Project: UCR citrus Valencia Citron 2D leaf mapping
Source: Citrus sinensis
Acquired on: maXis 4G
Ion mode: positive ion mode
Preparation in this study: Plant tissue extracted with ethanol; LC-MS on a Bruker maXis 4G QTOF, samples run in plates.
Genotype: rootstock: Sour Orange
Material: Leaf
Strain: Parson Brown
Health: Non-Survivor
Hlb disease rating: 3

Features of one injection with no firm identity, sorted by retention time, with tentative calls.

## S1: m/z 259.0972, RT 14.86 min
+ [≤ 10 %] at m/z 161.062, 173.058 [C11H9O2+ loss of C4H6O2], 189.059, 200.044, 201.055 [C12H9O3+ loss of C3H6O], 203.034 [C11H7O4+ loss of C4H8], 205.050 [C11H9O4+ loss of C4H6], 217.054, 217.087 [C13H13O3+ loss of C2H2O], 219.928, 228.081, 231.064 [C13H11O4+ loss of C2H4], 243.063 [C14H11O4+ loss of CH4], 244.073, 254.962.
++ [10–50 %] at m/z 227.071 [C14H11O3+ loss of CH4O], 229.050 [C13H9O4+ loss of C2H6].
+++ [> 50 %] at m/z 259.097 [C15H15O4+ (precursor)].
Result: C15H15O4+; most likely C15H14O4 as [M+H]+. No structure assigned. (p = 0.85).
Ranked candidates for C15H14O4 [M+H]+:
- 0.24 Xanthoxyletin, COc1c2c(cc3oc(=O)ccc13)OC(C)(C)C=C2
- 0.07 5-Methoxyseselin, COc1cc2c(c3oc(=O)ccc13)C=CC(C)(C)O2
- 0.69 other

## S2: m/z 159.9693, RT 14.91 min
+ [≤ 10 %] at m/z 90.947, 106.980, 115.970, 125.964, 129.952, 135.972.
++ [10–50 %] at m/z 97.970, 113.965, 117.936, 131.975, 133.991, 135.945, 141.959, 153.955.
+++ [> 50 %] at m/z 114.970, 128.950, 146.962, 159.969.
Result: Likely inorganic or metal-containing ion. (p = 0.80)

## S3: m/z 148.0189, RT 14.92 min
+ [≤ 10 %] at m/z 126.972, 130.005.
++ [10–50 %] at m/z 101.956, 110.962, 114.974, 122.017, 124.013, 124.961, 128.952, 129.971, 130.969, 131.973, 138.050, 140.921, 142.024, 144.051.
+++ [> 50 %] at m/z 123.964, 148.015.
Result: Likely inorganic or metal-containing ion. A better scan would help confirm this. (p = 0.77)

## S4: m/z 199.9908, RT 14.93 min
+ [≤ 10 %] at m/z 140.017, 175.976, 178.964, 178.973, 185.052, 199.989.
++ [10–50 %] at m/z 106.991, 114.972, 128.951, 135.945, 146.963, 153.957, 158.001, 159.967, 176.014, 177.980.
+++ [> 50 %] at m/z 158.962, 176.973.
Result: Likely inorganic or metal-containing ion. (p = 0.80)

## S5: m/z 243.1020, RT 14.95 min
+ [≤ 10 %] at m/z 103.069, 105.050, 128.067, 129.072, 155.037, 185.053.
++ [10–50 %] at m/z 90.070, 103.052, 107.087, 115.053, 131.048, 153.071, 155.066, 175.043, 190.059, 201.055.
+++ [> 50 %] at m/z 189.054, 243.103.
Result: Composition C15H15O3+; not identified further.

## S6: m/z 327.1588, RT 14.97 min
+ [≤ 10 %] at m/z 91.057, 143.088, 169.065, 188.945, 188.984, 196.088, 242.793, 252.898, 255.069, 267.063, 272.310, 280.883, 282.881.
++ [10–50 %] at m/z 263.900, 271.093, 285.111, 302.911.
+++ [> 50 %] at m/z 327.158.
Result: Composition C20H23O4+; not identified further. A better scan would help confirm this.

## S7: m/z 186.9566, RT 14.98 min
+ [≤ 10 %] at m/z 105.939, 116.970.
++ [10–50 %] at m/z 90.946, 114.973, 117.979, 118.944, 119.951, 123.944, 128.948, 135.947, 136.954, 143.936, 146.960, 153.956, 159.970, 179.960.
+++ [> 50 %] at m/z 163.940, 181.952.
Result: Likely inorganic or metal-containing ion. (p = 0.80)

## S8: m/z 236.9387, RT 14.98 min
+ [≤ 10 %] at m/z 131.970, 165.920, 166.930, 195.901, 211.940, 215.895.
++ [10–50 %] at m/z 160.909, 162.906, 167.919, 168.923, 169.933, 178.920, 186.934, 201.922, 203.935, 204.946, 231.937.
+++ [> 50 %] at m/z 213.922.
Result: Likely inorganic or metal-containing ion. (p = 0.80)

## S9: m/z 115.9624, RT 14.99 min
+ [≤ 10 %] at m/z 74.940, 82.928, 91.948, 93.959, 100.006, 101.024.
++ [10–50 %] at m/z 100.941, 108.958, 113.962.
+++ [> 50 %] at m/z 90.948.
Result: Likely inorganic or metal-containing ion. A better scan would help confirm this. (p = 0.76)

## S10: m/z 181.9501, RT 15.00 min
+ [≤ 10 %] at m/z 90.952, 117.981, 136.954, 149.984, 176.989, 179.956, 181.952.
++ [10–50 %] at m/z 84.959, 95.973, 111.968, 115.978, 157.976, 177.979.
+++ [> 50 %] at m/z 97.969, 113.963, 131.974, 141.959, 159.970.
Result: Likely inorganic or metal-containing ion. (p = 0.80)

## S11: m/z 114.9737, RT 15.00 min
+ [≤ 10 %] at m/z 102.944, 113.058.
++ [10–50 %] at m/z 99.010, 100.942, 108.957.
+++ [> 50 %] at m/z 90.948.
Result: Likely inorganic or metal-containing ion. (p = 0.80)
